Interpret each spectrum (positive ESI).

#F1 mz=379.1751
379.1740 → 1000 C20H27O7+ precursor
347.2413 → 301
319.1333 → 182
287.1280 → 132 C17H19O4+ loss of C3H8O3
319.1539 → 131 C18H23O5+ loss of C2H4O2
245.1174 → 118 C15H17O3+
303.3309 → 113
227.0708 → 106
351.1607 → 105
241.1226 → 103 C16H17O2+
347.1125 → 103
227.1064 → 101 C15H15O2+
301.1414 → 100
259.0972 → 96 C15H15O4+
287.0907 → 96
319.1166 → 96
259.1329 → 96 C16H19O3+
273.1123 → 89 C16H17O4+
What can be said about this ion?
C20H27O7+; most likely C20H26O7 as [M+H]+. No structure assigned. It comes off at 9.7 min.

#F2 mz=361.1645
361.1641 → 1000 C20H25O6+ precursor
301.1426 → 186
301.1060 → 143
241.1225 → 133 C16H17O2+
269.1173 → 120 C17H17O3+ loss of C3H8O3
329.1369 → 117
241.0861 → 104 C15H13O3+
255.1020 → 104 C16H15O3+
227.1068 → 101 C15H15O2+
283.1332 → 95 C18H19O3+ loss of C2H6O3
255.1380 → 89 C17H19O2+
287.1276 → 88 C17H19O4+ loss of C3H6O2
273.1126 → 85 C16H17O4+ loss of C4H8O2
315.1576 → 82
213.0910 → 77 C14H13O2+
329.1006 → 75
343.1527 → 74
213.1275 → 71 C15H17O+
Which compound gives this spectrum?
C20H25O6+; most likely C20H24O6 as [M+H]+. No structure assigned. It comes off at 9.9 min.

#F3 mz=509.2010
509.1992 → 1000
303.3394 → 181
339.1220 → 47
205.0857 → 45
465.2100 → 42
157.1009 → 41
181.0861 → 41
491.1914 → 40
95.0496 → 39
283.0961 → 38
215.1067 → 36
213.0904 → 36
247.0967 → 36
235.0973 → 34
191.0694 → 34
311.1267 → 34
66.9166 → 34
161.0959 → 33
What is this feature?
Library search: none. Formula: undetermined. Mass differences fit H2O to 491.1914. Fragments with one fitting formula: 157.1009 C12H13+, 95.0496 C6H7O+. It comes off at 9.8 min.

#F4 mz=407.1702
407.1686 → 1000 C21H27O8+ precursor
303.3422 → 90
329.1371 → 84
375.1421 → 82
347.1487 → 82 C19H23O6+ loss of C2H4O2
315.1206 → 78
287.1274 → 63 C17H19O4+
218.0790 → 61
297.1123 → 59 C18H17O4+
255.1022 → 54 C16H15O3+
199.1120 → 54 C14H15O+
241.1226 → 53 C16H17O2+
213.0909 → 52 C14H13O2+
269.1177 → 52 C17H17O3+
229.1228 → 50 C15H17O2+
241.0861 → 49 C15H13O3+
283.0970 → 48
227.1070 → 46 C15H15O2+
What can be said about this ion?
C21H27O8+; most likely C21H26O8 as [M+H]+. No structure assigned. It comes off at 9.7 min.
Ranked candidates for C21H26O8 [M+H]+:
0.37 Ailantinol A, COC(=O)C(C)C1CC(=O)OC2CC3C(C)=CC(=O)C(O)C3(C)C3C(=O)OCC213
0.16 COC(=O)CC1C(C)C(=O)OC2CC3C(C)=CC(=O)C(O)C3(C)C3C(=O)OCC213
0.47 not listed

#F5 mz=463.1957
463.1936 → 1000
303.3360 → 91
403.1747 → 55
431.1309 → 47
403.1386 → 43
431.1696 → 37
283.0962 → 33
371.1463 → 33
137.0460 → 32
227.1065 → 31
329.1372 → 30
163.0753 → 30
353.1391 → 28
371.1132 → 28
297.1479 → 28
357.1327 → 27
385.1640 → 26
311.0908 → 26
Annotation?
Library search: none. Formula: undetermined. Mass differences fit CH4O to 431.1696, C2H4O2 to 403.1747. Fragments with one fitting formula: 137.0460 C5H5N4O+. It comes off at 9.9 min.

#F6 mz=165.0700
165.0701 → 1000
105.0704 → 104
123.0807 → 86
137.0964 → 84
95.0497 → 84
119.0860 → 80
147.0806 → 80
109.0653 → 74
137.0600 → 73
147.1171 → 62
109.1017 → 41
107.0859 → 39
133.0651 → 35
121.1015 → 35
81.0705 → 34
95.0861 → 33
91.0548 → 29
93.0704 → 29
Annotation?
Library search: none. Formula: undetermined. Fragments with one fitting formula: 91.0548 C7H7+. Commonly read as 91.0548 (benzyl or tropylium), though other structures fit. It comes off at 10.0 min.

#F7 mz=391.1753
391.1742 → 1000 C21H27O7+ precursor
331.1514 → 147
359.1477 → 103
331.1147 → 101
299.1278 → 94 C18H19O4+ loss of C3H8O3
271.0966 → 93 C16H15O4+
271.1326 → 77 C17H19O3+
285.1118 → 76 C17H17O4+
313.1427 → 76
239.1068 → 74 C16H15O2+
317.1361 → 73
257.1180 → 72 C16H17O3+
285.1488 → 68 C18H21O3+
359.1090 → 66
373.1625 → 63
299.0905 → 63
243.1021 → 62 C15H15O3+
253.1224 → 61 C17H17O2+
Best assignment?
C21H27O7+; most likely C21H26O7 as [M+H]+. No structure assigned. It comes off at 10.0 min.

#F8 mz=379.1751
379.1741 → 1000 C20H27O7+ precursor
319.1537 → 154 C18H23O5+ loss of C2H4O2
259.0966 → 142 C15H15O4+
303.3374 → 141
319.1334 → 124
319.1171 → 124 C17H19O6+ loss of C3H8O
259.1331 → 121 C16H19O3+
227.1066 → 113 C15H15O2+
305.1383 → 111 C17H21O5+ loss of C3H6O2
287.1277 → 110 C17H19O4+ loss of C3H8O3
347.1452 → 104
273.1120 → 103 C16H17O4+
213.0913 → 101 C14H13O2+
231.1018 → 101 C14H15O3+
319.1736 → 96
241.1224 → 95 C16H17O2+
245.1180 → 95 C15H17O3+
287.0919 → 90
Best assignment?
C20H27O7+; most likely C20H26O7 as [M+H]+. No structure assigned. It comes off at 9.8 min.

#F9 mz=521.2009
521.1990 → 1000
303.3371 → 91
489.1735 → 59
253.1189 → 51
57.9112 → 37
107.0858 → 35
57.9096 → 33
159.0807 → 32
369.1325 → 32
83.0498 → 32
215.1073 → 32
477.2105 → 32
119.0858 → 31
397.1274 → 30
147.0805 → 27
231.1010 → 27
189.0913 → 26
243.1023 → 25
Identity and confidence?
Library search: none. Formula: undetermined. Fragments with one fitting formula: 119.0858 C9H11+, 107.0858 C8H11+, 83.0498 C5H7O+. It comes off at 10.0 min.

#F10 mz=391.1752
391.1740 → 1000 C21H27O7+ precursor
331.1516 → 155
359.1477 → 128
271.1327 → 119 C17H19O3+
331.1149 → 109
271.0967 → 108 C16H15O4+
313.1433 → 91 C19H21O4+ loss of C2H6O3
317.1361 → 88
285.1481 → 84 C18H21O3+
299.0902 → 84
257.1177 → 82 C16H17O3+
239.1066 → 82 C16H15O2+
243.1014 → 80 C15H15O3+
253.1221 → 77 C17H17O2+
225.0912 → 74 C15H13O2+
285.1121 → 74 C17H17O4+
299.1270 → 73
373.1623 → 71
Which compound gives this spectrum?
C21H27O7+; most likely C21H26O7 as [M+H]+. No structure assigned. It comes off at 9.8 min.

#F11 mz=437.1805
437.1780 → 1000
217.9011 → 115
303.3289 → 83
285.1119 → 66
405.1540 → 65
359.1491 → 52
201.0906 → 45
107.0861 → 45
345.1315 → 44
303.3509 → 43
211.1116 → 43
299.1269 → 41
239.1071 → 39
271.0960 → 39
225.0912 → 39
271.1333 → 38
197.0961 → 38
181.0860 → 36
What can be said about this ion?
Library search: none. Formula: undetermined. Mass differences fit CH4O to 405.1540. Fragments with one fitting formula: 107.0861 C8H11+. It comes off at 9.8 min.

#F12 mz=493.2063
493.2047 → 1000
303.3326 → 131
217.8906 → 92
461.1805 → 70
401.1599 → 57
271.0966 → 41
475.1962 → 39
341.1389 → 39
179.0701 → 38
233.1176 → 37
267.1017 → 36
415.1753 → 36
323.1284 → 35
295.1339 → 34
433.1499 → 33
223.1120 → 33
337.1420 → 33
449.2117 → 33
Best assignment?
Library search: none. Formula: undetermined. Mass differences fit H2O to 475.1962, CH4O to 461.1805. It comes off at 9.7 min.

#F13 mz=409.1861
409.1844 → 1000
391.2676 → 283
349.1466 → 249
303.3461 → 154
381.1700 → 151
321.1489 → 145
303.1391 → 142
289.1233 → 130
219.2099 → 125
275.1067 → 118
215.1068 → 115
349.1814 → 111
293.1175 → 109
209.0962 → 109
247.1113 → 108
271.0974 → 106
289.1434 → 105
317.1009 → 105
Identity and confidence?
Tentative composition C21H29O8+. Another ion of the same compound would help confirm this. It comes off at 9.8 min.

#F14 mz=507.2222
507.2206 → 1000 C26H35O10+ precursor
303.3411 → 160
475.1585 → 74
447.1650 → 56 C23H27O9+ loss of C3H8O
279.1385 → 56 C19H19O2+
325.0895 → 56
355.1176 → 50
253.1221 → 49 C17H17O2+
267.1014 → 45 C17H15O3+
233.0804 → 45 C13H13O4+
285.1125 → 44 C17H17O4+
167.0706 → 43 C9H11O3+
489.2127 → 43 C26H33O9+ loss of H2O
309.1128 → 43
243.1016 → 42 C15H15O3+
475.1946 → 40
431.1696 → 39 C23H27O8+ loss of C3H8O2
219.1013 → 39 C13H15O3+
Best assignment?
Tentative composition C26H35O10+. It comes off at 9.9 min.

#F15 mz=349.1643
349.1634 → 1000 C19H25O6+ precursor
289.1430 → 210 C17H21O4+ loss of C2H4O2
289.1064 → 200
243.1018 → 171 C15H15O3+
229.0859 → 164 C14H13O3+
317.1363 → 164
257.1174 → 137 C16H17O3+ loss of C3H8O3
271.1327 → 135 C17H19O3+ loss of C2H6O3
275.1273 → 129 C16H19O4+ loss of C3H6O2
289.1224 → 124
317.1016 → 115
271.0968 → 114 C16H15O4+ loss of C3H10O2
257.0807 → 108
201.0909 → 105 C13H13O2+
229.1224 → 102 C15H17O2+
275.0909 → 102 C15H15O5+ loss of C4H10O
321.1506 → 101
215.1068 → 95 C14H15O2+
Annotation?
C19H25O6+; most likely C19H24O6 as [M+H]+. No structure assigned. It comes off at 9.8 min.

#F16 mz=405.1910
405.1895 → 1000 C22H29O7+ precursor
345.1318 → 135
373.1262 → 132
373.1636 → 96
345.1678 → 90
285.1122 → 86 C17H17O4+
267.1382 → 82 C18H19O2+
313.1060 → 80
303.3434 → 71
267.1017 → 71
327.1596 → 70 C20H23O4+ loss of C2H6O3
218.8763 → 70
253.1227 → 69 C17H17O2+
327.1233 → 68 C19H19O5+ loss of C3H10O2
285.1488 → 65 C18H21O3+
227.1067 → 64 C15H15O2+
355.1540 → 63 C21H23O5+ loss of CH6O2
211.1119 → 63 C15H15O+
Identity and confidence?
C22H29O7+; most likely C22H28O7 as [M+H]+. No structure assigned. It comes off at 10.0 min.

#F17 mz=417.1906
359.1476 → 1000
387.1409 → 703
327.1214 → 542
281.1169 → 525 C18H17O3+
299.1270 → 521
387.1801 → 473 C22H27O6+ loss of CH2O
313.1437 → 460 C19H21O4+
267.1014 → 451 C17H15O3+
253.1221 → 447 C17H17O2+
303.3394 → 429
359.1122 → 378 C19H19O7+ loss of C4H10
219.1648 → 373
299.0915 → 372 C17H15O5+
285.1122 → 363 C17H17O4+
341.1388 → 362 C20H21O5+ loss of C3H8O2
369.1694 → 362 C22H25O5+ loss of CH4O2
295.1337 → 335 C19H19O3+
401.1957 → 334
What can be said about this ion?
C23H29O7+; most likely C23H28O7 as [M+H]+. No structure assigned. It comes off at 9.9 min.

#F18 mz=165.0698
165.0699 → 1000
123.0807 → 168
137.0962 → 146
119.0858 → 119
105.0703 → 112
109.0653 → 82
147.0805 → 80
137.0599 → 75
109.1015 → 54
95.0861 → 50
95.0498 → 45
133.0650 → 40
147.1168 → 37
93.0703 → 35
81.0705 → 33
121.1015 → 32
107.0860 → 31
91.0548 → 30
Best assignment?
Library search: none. Formula: undetermined. Fragments with one fitting formula: 91.0548 C7H7+. Commonly read as 91.0548 (benzyl or tropylium), though other structures fit. It comes off at 9.9 min.

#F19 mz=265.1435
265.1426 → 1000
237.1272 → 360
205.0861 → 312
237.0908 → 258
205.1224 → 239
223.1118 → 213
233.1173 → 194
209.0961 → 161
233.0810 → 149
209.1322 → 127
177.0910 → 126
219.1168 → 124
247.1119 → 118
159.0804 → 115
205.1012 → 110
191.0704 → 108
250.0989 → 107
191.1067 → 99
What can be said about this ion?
Tentative composition C15H21O4+. It comes off at 9.8 min.

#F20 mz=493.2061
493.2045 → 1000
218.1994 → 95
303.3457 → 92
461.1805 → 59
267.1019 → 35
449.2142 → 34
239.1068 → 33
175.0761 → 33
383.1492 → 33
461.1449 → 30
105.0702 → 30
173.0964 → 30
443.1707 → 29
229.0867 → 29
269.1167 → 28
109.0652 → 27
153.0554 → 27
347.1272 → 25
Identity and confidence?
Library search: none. Formula: undetermined. Mass differences fit CH4O to 461.1805. Fragments with one fitting formula: 153.0554 C8H9O3+, 109.0652 C7H9O+, 105.0702 C8H9+. It comes off at 9.9 min.

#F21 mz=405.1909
405.1892 → 1000 C22H29O7+ precursor
345.1319 → 146
285.1120 → 108 C17H17O4+
225.0909 → 105 C15H13O2+
345.1672 → 104
373.1250 → 98
303.3408 → 95
313.1067 → 90
373.1642 → 89 C21H25O6+ loss of CH4O
299.1268 → 88
253.1223 → 88 C17H17O2+
271.1326 → 87 C17H19O3+
313.1422 → 84
327.1585 → 81 C20H23O4+ loss of C2H6O3
331.1164 → 80
285.1481 → 80 C18H21O3+
387.1437 → 80
257.1175 → 80 C16H17O3+
What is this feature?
Composition C22H29O7+; not identified further. This scan alone may not settle the call. It comes off at 9.9 min.
Ranked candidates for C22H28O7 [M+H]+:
0.10 COC(=O)C1CC(OC)C(=O)C2C1(C)CCC1C(=O)OC(c3ccoc3)CC12C
0.90 not listed

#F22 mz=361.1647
361.1636 → 1000 C20H25O6+ precursor
301.1422 → 181
301.1061 → 174
227.1067 → 112 C15H15O2+
329.1369 → 109
241.1223 → 107 C16H17O2+
269.1172 → 106 C17H17O3+ loss of C3H8O3
255.1015 → 104 C16H15O3+
241.0857 → 103 C15H13O3+
287.1278 → 103 C17H19O4+ loss of C3H6O2
283.1331 → 98 C18H19O3+ loss of C2H6O3
273.1122 → 86 C16H17O4+ loss of C4H8O2
255.1380 → 85 C17H19O2+
213.0912 → 83 C14H13O2+
343.1528 → 78
283.0970 → 74 C17H15O4+ loss of C3H10O2
315.1572 → 73
213.1277 → 70 C15H17O+
What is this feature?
C20H25O6+; most likely C20H24O6 as [M+H]+. No structure assigned. It comes off at 9.7 min.

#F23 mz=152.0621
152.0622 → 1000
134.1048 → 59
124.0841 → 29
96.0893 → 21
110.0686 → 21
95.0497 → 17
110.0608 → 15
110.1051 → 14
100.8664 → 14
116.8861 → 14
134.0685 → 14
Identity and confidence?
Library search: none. Formula: undetermined. It comes off at 9.7 min.

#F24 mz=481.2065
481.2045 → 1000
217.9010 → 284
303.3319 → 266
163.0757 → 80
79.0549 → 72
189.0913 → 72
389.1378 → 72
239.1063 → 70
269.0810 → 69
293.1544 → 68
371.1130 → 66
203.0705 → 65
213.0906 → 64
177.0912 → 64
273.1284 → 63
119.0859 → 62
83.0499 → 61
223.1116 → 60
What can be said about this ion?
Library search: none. Formula: undetermined. Fragments with one fitting formula: 119.0859 C9H11+, 83.0499 C5H7O+, 79.0549 C6H7+. It comes off at 9.9 min.

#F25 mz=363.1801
363.1791 → 1000 C20H27O6+ precursor
303.1210 → 254
331.1157 → 192
243.1021 → 174 C15H15O3+
271.0964 → 166
303.1559 → 157
257.1176 → 150 C16H17O3+
331.1513 → 139
271.1325 → 130 C17H19O3+ loss of C3H8O3
215.1068 → 130 C14H15O2+
229.0863 → 127 C14H13O3+
285.1117 → 126 C17H17O4+ loss of C3H10O2
289.1069 → 117 C16H17O5+ loss of C4H10O
243.1379 → 106 C16H19O2+
229.1223 → 105 C15H17O2+
197.0962 → 98 C14H13O+
261.1122 → 98 C15H17O4+
285.1483 → 98 C18H21O3+ loss of C2H6O3
Which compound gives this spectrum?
C20H27O6+; most likely C20H26O6 as [M+H]+. No structure assigned. It comes off at 9.8 min.

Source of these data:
Listed for the study as a whole: Synechococcus, environmental samples
MS platform: Orbitrap QExactive HF
Preparation in this study: Solid-phase extracted DOM and algal extracts, reversed-phase LC, Orbitrap Q Exactive HF, positive mode MS2.
Study design: Interlaboratory comparison of LC-MS/MS analysis of marine dissolved organic matter and algal extracts. Samples include algal extract, a marine DOM mixture, and their mixtures at different ratios, with blanks and QC.
Run details: material: mixture of algal extract and marine DOM
Title: DOM Interlab-LCMS 2021 - lab15
Keywords: DOM, Interlab Study
